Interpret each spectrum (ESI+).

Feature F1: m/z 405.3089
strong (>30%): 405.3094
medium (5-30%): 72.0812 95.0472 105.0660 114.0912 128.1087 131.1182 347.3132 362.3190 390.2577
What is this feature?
Low-mass fragments fit 72.0812 C4H10N+. Formula candidates: C24H41N2O3+ (63% of fragment height). It comes off at 138 s.

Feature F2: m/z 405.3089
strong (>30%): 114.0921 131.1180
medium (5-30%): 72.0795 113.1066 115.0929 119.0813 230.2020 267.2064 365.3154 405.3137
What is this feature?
Formula candidates: C24H41N2O3+ (80% of fragment height). The first would be C24H40N2O3 as [M+H]+. Assuming C24H41N2O3+: peaks explained: 267.2064 C15H27N2O2+, 131.1180 C6H15N2O+, 119.0813 C4H11N2O2+, 114.0921 C6H12NO+, 113.1066 C6H13N2+, 72.0795 C4H10N+. It comes off at 138 s.

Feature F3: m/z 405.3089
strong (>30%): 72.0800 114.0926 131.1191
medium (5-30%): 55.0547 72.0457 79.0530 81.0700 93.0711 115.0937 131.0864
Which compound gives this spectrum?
Formula candidates: C24H41N2O3+ (70% of fragment height). The first would be C24H40N2O3 as [M+H]+. Assuming C24H41N2O3+: assigned ions: 131.1191 C6H15N2O+, 131.0864 C10H11+, 114.0926 C6H12NO+, 93.0711 C7H9+, 81.0700 C6H9+, 79.0530 C6H7+, 72.0800 C4H10N+, 72.0457 C3H6NO+, 55.0547 C4H7+. It comes off at 138 s.

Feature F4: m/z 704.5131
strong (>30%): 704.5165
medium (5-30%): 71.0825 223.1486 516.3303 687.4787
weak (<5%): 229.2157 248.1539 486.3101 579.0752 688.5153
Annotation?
Best ion formula, uncertain: C38H75NO8P+. This scan alone may not settle the call. It comes off at 139 s.

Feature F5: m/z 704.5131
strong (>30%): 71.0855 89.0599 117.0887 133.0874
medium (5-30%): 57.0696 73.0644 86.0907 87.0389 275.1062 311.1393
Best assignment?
Best ion formula, uncertain: C34H74NO13+. Class: Organooxygen compounds. (p = 0.75). It comes off at 139 s.
Assigned peaks: 57.0696 C4H9+; 71.0855 C5H11+; 73.0644 C4H9O+; 89.0599 C4H9O2+

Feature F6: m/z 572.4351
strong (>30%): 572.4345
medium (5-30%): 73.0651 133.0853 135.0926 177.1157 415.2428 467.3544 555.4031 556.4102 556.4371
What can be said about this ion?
The ion is C28H62NO10+. This scan alone may not settle the call. (p = 0.92). It comes off at 140 s.
Assigned peaks: 73.0651 C4H9O+; 133.0853 C6H13O3+; 467.3544 C24H51O8+; 555.4031 C28H59O10+; 572.4345 C28H62NO10+ precursor

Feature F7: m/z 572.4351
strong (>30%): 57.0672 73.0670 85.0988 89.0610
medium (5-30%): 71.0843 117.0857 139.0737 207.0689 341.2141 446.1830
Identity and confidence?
Ion C28H62NO10+, likely [M+NH4]+ of C28H58O10; structure open. Much of the strong signal is not assigned to this ion. It comes off at 141 s.

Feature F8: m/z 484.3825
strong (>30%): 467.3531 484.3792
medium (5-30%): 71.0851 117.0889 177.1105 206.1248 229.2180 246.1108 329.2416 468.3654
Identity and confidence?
Best ion formula, uncertain: C24H54NO8+. This scan alone may not settle the call. It comes off at 142 s.

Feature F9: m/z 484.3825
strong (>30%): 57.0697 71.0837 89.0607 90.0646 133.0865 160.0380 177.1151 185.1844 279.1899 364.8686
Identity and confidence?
Best ion formula, uncertain: C24H54NO8+. It comes off at 142 s.

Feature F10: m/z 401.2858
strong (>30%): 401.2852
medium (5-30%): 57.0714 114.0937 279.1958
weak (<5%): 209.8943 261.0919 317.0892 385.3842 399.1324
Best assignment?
The ion is C20H42NaO6+. This ion alone may not settle the call. It comes off at 143 s.

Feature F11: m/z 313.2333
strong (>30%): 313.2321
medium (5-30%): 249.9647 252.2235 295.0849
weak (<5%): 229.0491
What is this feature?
The ion is C16H34NaO4+. This ion alone may not settle the call. It comes off at 145 s.

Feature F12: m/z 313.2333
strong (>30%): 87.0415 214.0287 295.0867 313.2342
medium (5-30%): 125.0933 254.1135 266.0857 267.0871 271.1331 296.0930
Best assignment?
The ion is C16H34NaO4+. This ion alone may not settle the call. It comes off at 145 s.

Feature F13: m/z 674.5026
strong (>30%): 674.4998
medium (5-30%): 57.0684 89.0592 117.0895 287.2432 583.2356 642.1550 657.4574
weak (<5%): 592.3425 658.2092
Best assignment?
The ion is C33H72NO12+. This scan alone may not settle the call. (p = 0.97). It comes off at 146 s.
Assigned peaks: 57.0684 C4H9+; 89.0592 C4H9O2+; 117.0895 C6H13O2+; 674.4998 C33H72NO12+ precursor

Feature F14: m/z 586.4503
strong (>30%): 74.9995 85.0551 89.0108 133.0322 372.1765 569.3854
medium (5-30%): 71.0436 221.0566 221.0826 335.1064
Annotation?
Best ion formula, uncertain: C29H64NO10+. This scan alone may not settle the call. It comes off at 148 s.

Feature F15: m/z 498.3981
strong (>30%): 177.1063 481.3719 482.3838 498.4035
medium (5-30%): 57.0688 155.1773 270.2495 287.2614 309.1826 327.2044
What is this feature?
The ion is C25H56NO8+. This scan alone may not settle the call. It comes off at 149 s.

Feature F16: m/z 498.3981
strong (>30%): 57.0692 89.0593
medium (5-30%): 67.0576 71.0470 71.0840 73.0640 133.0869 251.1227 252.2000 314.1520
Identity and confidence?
[M+NH4]+ of C25H52O8; a weak lead is CCCCCCCCCCCOCCOCCOCCOCCOCCOCCOCCO or something close to it. Class: Organooxygen compounds. (p = 0.52). It comes off at 149 s.
Ranked candidates for C25H52O8 [M+NH4]+: CCCCCCCCCCCOCCOCCOCCOCCOCCOCCOCCO: 0.52; not listed: 0.48
Assigned peaks: 57.0692 C4H9+; 71.0840 C5H11+; 73.0640 C4H9O+; 89.0593 C4H9O2+; 133.0869 C6H13O3+

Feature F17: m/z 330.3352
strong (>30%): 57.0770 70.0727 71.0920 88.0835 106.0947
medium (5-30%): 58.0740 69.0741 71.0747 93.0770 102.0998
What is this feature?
The ion is C20H44NO2+. This scan alone may not settle the call. Much of the strong signal is not assigned to this ion. It comes off at 152 s.

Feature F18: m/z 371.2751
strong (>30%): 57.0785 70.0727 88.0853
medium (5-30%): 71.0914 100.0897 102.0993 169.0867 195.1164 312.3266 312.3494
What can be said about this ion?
The ion is C19H40NaO5+. This ion alone may not settle the call. Much of the strong signal is not assigned to this ion. It comes off at 152 s.

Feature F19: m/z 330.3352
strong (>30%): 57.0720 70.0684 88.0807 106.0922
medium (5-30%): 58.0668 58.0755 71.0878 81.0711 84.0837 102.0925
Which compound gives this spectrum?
The ion is C20H44NO2+. Much of the strong signal is not assigned to this ion. It comes off at 153 s.

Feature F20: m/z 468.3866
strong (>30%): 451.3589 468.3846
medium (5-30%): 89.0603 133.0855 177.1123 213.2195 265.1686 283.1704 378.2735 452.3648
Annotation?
[M+NH4]+ of C24H50O7; a weak lead is Hexaethylene glycol monododecyl ether, CCCCCCCCCCCCOCCOCCOCCOCCOCCOCCO or something close to it. (p = 0.63). It comes off at 156 s.
Ranked candidates for C24H50O7 [M+NH4]+: Hexaethylene glycol monododecyl ether, CCCCCCCCCCCCOCCOCCOCCOCCOCCOCCO: 0.63; not listed: 0.37
Assigned peaks: 213.2195 C14H29O+; 451.3589 C24H51O7+; 468.3846 C24H54NO7+ precursor

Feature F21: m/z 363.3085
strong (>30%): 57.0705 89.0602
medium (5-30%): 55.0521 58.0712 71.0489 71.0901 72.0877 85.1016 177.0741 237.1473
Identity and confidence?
[M+H]+ of C20H42O5; a weak lead is 3,6,9,12-Tetraoxatetracosan-1-ol, CCCCCCCCCCCCOCCOCCOCCOCCO or something close to it. Class: Organooxygen compounds. (p = 0.59). It comes off at 158 s.
Ranked candidates for C20H42O5 [M+H]+: 3,6,9,12-Tetraoxatetracosan-1-ol, CCCCCCCCCCCCOCCOCCOCCOCCO: 0.36; not listed: 0.64
Assigned peaks: 57.0705 C4H9+; 71.0489 C4H7O+; 85.1016 C6H13+

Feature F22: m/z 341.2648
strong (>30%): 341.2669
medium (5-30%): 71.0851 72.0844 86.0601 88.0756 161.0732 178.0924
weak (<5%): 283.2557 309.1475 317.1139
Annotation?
The ion is C18H38NaO4+. This ion alone may not settle the call. It comes off at 159 s.

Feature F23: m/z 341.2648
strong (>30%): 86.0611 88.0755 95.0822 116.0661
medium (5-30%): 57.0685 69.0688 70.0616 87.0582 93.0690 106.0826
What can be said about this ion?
The ion is C18H38NaO4+. This ion alone may not settle the call. Much of the strong signal is not assigned to this ion. It comes off at 159 s.

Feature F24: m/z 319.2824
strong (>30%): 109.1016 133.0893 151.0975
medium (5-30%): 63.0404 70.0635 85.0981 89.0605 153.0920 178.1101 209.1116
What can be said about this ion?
Low-mass fragments fit 109.1016 C8H13+, 89.0605 C4H9O2+, 70.0635 C4H8N+. It comes off at 159 s.

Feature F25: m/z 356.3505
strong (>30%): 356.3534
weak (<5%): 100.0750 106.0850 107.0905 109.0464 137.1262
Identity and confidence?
Best ion formula, uncertain: C22H46NO2+. (p = 0.52). It comes off at 161 s.
Assigned peaks: 100.0750 C5H10NO+; 106.0850 C4H12NO2+; 356.3534 C22H46NO2+ precursor

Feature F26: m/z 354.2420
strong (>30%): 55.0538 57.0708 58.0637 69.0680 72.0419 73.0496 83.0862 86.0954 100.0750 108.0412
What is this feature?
Low-mass fragments fit 86.0954 C5H12N+, 83.0862 C6H11+, 58.0637 C3H8N+, 57.0708 C4H9+, 55.0538 C4H7+. It comes off at 164 s.

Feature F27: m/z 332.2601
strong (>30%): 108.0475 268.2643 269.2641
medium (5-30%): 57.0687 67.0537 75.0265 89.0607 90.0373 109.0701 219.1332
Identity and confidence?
Low-mass fragments fit 89.0607 C4H9O2+, 57.0687 C4H9+. It comes off at 164 s.

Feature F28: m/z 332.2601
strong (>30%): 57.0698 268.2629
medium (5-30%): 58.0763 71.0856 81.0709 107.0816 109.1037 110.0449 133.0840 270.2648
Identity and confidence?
Low-mass fragments fit 81.0709 C6H9+, 71.0856 C5H11+, 57.0698 C4H9+. Formula candidates: C21H34NO2+ (52% of fragment height); C18H38NO2S+ (52% of fragment height). It comes off at 164 s.

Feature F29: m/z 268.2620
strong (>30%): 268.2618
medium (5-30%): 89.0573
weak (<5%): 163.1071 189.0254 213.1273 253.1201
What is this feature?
The ion is C17H34NO+. This scan alone may not settle the call. It comes off at 164 s.

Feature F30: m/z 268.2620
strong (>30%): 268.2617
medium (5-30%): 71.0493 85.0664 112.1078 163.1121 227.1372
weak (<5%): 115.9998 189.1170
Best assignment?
The ion is C17H34NO+. This scan alone may not settle the call. It comes off at 164 s.

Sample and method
Organism: Antarctic bacteria
Mass spectrometer: Agilent QTOF
Medium: ISP2
Treatment: sodium nitroprusside (SNP)
Title: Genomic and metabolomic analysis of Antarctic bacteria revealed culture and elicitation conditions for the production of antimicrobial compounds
Keywords: Metabolome, Antarctic, Bacteria
